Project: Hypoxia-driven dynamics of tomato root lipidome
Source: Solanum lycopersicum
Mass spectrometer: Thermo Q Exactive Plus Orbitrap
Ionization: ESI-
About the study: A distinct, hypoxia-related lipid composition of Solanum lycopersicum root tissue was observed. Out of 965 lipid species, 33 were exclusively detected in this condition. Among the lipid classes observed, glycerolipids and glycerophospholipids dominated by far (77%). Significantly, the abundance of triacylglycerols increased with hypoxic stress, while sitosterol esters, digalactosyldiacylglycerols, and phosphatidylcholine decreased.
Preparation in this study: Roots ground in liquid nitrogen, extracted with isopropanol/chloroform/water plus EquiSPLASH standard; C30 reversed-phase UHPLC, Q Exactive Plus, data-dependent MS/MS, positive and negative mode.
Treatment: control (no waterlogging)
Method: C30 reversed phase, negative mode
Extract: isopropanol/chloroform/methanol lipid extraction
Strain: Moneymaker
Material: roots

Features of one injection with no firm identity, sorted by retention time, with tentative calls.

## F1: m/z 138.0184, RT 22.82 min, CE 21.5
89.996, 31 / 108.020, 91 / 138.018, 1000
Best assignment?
Likely inorganic or metal-containing ion. This scan alone may not settle the call.

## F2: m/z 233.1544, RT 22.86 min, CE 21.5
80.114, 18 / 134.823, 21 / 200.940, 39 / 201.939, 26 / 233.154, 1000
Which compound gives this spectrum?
Likely inorganic or metal-containing ion. This scan alone may not settle the call.

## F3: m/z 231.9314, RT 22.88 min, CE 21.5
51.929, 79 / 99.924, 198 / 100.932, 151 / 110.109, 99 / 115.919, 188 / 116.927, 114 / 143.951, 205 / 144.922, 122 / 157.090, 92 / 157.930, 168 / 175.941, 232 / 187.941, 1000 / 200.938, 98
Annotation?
Likely inorganic or metal-containing ion.

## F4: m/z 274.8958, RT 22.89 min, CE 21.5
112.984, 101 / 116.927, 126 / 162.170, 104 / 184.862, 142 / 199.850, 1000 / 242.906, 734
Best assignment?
Likely inorganic or metal-containing ion.

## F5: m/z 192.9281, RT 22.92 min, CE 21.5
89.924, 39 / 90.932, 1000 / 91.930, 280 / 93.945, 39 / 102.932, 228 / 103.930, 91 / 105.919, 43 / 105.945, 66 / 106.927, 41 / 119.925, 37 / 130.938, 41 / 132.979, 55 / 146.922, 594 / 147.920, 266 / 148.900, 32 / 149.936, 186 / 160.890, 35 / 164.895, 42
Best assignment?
Likely inorganic or metal-containing ion.

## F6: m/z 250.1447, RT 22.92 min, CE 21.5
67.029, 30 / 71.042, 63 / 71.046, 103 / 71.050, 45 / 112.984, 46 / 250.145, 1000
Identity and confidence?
Likely inorganic or metal-containing ion. This scan alone may not settle the call.

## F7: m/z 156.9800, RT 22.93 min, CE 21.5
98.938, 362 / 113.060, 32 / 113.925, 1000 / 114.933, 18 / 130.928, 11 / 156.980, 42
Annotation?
Likely inorganic or metal-containing ion.

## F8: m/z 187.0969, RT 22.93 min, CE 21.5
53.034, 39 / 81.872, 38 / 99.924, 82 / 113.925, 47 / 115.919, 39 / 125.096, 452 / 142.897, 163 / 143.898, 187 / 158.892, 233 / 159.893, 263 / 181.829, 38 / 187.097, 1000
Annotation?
Likely inorganic or metal-containing ion. This scan alone may not settle the call.
